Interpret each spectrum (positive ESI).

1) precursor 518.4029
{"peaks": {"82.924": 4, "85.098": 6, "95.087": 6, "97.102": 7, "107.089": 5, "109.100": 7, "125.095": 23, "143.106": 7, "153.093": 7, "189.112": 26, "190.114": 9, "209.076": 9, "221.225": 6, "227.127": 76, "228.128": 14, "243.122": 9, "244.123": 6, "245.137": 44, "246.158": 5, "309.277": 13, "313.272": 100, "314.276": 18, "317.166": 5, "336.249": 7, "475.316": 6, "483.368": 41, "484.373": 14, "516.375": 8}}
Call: Ion formula probably C28H56NO7+. Retention time: 9.1 min.
Peaks: m/z 97.102 C7H13+ | m/z 109.100 C8H13+ | m/z 125.095 C8H13O+ | m/z 143.106 C8H15O2+ | m/z 189.112 C9H17O4+ | m/z 221.225 C16H29+ | m/z 227.127 C12H19O4+ | m/z 243.122 C12H19O5+ | m/z 245.137 C12H21O5+ | m/z 309.277 C20H37O2+ | m/z 313.272 C19H37O3+ | m/z 483.368 C28H51O6+ (H2O + NH3 lost)

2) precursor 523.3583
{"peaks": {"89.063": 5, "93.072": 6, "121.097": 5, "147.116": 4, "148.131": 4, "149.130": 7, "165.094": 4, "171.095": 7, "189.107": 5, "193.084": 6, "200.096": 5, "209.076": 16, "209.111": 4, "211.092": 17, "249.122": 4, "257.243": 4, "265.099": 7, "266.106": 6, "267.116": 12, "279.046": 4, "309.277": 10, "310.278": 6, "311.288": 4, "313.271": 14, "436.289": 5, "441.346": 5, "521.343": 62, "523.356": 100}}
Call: Ion formula C28H52NaO7+; adduct and structure open. A better scan would help confirm this. Retention time: 9.0 min.

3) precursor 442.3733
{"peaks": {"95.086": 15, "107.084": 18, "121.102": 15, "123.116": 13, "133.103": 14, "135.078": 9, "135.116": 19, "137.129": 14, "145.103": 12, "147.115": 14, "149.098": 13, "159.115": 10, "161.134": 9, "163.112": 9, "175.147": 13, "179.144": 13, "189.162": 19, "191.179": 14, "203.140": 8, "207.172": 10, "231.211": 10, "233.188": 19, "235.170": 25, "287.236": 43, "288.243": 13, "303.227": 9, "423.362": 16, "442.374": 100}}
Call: Ion formula probably C30H49O2+. What was isolated is the M+1 isotope of that ion. Retention time: 9.4 min.

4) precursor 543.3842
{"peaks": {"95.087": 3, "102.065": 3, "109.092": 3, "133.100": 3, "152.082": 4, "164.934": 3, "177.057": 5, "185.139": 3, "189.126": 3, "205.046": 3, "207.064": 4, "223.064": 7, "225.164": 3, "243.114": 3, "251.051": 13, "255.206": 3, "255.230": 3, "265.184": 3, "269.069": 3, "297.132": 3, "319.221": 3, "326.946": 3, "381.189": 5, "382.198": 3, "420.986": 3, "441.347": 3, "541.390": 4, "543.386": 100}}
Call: Ion formula probably C28H56NaO8+. Another ion of the same compound would help confirm this. Retention time: 8.8 min.

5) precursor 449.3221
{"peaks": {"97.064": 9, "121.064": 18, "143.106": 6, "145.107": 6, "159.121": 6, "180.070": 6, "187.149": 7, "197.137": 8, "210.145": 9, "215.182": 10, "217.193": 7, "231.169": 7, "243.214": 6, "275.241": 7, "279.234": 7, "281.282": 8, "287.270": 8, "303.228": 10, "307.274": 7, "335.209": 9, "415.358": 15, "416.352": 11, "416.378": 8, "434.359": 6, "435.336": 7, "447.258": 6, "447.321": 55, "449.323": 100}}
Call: Ion formula probably C25H46NaO5+. Another ion of the same compound would help confirm this. Retention time: 9.6 min.

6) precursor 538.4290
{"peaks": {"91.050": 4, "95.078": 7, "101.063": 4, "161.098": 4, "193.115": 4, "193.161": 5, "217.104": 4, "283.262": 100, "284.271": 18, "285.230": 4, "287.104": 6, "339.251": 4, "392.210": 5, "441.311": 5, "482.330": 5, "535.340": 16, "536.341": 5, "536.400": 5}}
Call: Tentatively CCCCCCCCCCCCCCCC(=O)OCCOCCOCCOCCOCCOCCO or a related isomer (C28H56O8, [M+NH4]+). Likely class: Fatty Acyls. A better scan would help confirm this. Confidence 0.66. Retention time: 8.8 min.
Structure candidates for C28H56O8 [M+NH4]+, most likely first: CCCCCCCCCCCCCCCC(=O)OCCOCCOCCOCCOCCOCCO, p=0.66 | none of these, p=0.34
Peaks: m/z 283.262 C18H35O2+

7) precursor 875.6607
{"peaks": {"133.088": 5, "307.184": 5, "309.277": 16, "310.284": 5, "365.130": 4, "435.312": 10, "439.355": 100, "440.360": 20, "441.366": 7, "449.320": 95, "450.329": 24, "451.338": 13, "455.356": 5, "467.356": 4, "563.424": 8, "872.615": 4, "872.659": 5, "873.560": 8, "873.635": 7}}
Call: Ion formula probably C50H92NaO10+. Another ion of the same compound would help confirm this. Confidence 0.55. Retention time: 9.6 min.
Peaks: m/z 451.338 C25H48NaO5+ | m/z 467.356 C24H51O8+ | m/z 563.424 C32H60NaO6+

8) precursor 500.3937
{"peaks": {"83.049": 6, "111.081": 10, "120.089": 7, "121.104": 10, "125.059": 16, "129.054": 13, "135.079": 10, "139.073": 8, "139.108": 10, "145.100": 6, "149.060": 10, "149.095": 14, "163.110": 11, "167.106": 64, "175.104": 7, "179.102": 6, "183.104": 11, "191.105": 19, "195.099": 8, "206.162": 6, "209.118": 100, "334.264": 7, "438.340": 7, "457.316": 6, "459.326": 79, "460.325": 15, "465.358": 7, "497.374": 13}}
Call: Ion formula probably C28H54NO6+. Retention time: 9.4 min.

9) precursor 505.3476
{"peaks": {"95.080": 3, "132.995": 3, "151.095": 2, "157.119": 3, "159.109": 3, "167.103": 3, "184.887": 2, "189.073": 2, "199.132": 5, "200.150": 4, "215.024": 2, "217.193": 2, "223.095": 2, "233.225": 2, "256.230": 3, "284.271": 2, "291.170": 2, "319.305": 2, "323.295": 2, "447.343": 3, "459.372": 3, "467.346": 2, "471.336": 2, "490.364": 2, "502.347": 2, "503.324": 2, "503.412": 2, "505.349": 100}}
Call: Ion formula probably C28H50NaO6+. A better scan would help confirm this. Retention time: 9.4 min.

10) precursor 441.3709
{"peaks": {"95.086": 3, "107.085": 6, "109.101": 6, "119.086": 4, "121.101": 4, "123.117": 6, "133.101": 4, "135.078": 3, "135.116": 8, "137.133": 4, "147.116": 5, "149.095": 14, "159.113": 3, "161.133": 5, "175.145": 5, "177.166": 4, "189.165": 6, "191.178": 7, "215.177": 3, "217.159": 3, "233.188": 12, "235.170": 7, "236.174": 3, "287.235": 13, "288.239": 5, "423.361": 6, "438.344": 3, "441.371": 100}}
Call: [M+H]+ of C30H48O2, probably 11-oxo-alpha-amyrin, CC1CCC2(C)CCC3(C)C(=CC(=O)C4C5(C)CCC(O)C(C)(C)C5CCC43C)C2C1C. Likely class: Prenol lipids. Confidence 0.71. Retention time: 9.4 min.
Structure candidates for C30H48O2 [M+H]+, most likely first: 11-oxo-alpha-amyrin, CC1CCC2(C)CCC3(C)C(=CC(=O)C4C5(C)CCC(O)C(C)(C)C5CCC43C)C2C1C, p=0.71 | 11-oxo-beta-amyrin, CC1(C)CCC2(C)CCC3(C)C(=CC(=O)C4C5(C)CCC(O)C(C)(C)C5CCC43C)C2C1, p=0.16 | none of these, p=0.13
Peaks: m/z 95.086 C7H11+ | m/z 107.085 C8H11+ | m/z 109.101 C8H13+ | m/z 121.101 C9H13+ | m/z 123.117 C9H15+ | m/z 133.101 C10H13+ | m/z 135.116 C10H15+ | m/z 137.133 C10H17+ | m/z 147.116 C11H15+ | m/z 149.095 C10H13O+ | m/z 161.133 C12H17+ | m/z 191.178 C14H23+ | m/z 235.170 C15H23O2+ | m/z 287.235 C20H31O+ | m/z 423.361 C30H47O+ (H2O lost) | m/z 441.371 precursor

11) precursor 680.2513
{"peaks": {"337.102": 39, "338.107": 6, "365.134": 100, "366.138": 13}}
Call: Tentative formulas, best first: C30H43NNaO15+ (score 0.14, explains 79%). Retention time: 9.7 min.

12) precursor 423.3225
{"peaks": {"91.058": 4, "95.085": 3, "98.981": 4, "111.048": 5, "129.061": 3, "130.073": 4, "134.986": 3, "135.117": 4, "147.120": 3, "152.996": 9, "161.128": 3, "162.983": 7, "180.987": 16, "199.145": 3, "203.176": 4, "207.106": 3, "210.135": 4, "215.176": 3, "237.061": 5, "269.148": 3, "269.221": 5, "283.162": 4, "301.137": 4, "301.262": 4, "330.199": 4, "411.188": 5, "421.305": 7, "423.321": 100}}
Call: Ion formula C27H44NaO2+; adduct and structure open. Another ion of the same compound would help confirm this. Retention time: 9.4 min.

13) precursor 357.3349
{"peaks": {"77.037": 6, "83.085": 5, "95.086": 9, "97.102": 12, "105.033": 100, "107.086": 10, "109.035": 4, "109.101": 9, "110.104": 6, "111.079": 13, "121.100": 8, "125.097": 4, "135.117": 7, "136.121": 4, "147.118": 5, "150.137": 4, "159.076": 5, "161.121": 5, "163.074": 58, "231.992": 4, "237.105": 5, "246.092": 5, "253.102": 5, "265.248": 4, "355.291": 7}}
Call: Ion formula probably C22H45O3+. Retention time: 8.9 min.

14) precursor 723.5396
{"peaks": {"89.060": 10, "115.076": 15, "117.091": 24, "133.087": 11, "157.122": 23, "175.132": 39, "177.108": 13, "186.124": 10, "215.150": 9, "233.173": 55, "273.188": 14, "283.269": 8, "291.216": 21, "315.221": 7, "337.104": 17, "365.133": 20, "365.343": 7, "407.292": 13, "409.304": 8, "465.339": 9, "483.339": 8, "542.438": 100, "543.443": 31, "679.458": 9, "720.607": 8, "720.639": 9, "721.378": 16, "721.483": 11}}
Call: Ion formula probably C39H77N2NaO6P+. The call may need more than this one scan. Retention time: 9.2 min.

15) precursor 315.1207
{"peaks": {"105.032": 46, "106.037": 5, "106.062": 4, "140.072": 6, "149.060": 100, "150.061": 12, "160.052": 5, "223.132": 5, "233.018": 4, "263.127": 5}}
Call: [M+H]+ of C18H18O5; probably Diethylene glycol dibenzoate, O=C(OCCOCCOC(=O)c1ccccc1)c1ccccc1 or a near isomer. Confidence 0.87. Retention time: 9.1 min.
Structure candidates for C18H18O5 [M+H]+, most likely first: Diethylene glycol dibenzoate, O=C(OCCOCCOC(=O)c1ccccc1)c1ccccc1, p=0.49 | none of these, p=0.51
Peaks: m/z 149.060 C9H9O2+

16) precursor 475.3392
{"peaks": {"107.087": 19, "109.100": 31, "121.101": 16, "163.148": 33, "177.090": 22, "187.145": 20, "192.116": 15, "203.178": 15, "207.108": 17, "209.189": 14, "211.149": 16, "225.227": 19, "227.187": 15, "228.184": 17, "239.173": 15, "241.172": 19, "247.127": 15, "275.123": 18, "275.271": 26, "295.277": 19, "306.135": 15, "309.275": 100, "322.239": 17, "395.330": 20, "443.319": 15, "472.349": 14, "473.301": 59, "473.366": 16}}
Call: Ion formula probably C29H47O5+. A better scan would help confirm this. Much of the strong signal is not assigned to this ion. Retention time: 8.9 min.

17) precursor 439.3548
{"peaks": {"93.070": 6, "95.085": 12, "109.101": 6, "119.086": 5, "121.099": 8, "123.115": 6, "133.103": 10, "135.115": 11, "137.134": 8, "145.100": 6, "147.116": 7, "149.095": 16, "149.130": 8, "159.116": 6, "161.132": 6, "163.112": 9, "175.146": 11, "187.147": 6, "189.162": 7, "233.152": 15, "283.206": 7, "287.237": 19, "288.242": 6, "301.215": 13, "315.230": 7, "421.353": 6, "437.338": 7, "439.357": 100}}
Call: Ion formula C30H47O2+; adduct and structure open. Retention time: 9.6 min.

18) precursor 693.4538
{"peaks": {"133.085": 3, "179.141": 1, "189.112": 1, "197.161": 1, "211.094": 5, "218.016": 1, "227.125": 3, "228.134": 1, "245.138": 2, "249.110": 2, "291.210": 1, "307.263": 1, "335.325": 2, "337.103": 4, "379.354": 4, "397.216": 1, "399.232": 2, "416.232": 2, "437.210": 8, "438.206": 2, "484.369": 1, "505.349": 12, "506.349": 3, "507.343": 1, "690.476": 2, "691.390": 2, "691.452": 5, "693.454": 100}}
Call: Ion formula probably C37H66NaO10+. Retention time: 9.6 min.
Peaks: m/z 179.141 C10H20NaO+ | m/z 189.112 C9H17O4+ | m/z 211.094 C9H16NaO4+ | m/z 227.125 C10H20NaO4+ | m/z 245.138 C12H21O5+ | m/z 249.110 C14H17O4+ | m/z 291.210 C22H27+ | m/z 307.263 C20H35O2+ | m/z 397.216 C19H34NaO7+ | m/z 399.232 C19H36NaO7+ | m/z 693.454 precursor

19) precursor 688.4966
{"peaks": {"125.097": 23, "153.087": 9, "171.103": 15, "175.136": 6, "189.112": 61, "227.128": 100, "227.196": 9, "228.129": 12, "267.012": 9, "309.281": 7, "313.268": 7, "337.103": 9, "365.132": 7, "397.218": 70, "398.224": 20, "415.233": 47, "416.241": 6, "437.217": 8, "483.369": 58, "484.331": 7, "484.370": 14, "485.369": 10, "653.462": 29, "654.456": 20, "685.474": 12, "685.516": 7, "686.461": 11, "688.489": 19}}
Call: Ion formula probably C37H70NO10+. Retention time: 9.6 min.
Peaks: m/z 171.103 C12H13N+• | m/z 189.112 C9H17O4+ | m/z 227.128 C12H19O4+ | m/z 415.233 C21H35O8+ | m/z 653.462 C37H65O9+ (H2O + NH3 lost) | m/z 654.456 C36H64NO9+ (CH6O lost) | m/z 688.489 precursor

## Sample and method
Species: Homo sapiens
Acquired on: maXis
Study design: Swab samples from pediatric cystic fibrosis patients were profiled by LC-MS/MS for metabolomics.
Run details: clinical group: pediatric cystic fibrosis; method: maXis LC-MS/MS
Project: Pediatric CF samples
Tags: Cystic fibrosis, pediatric
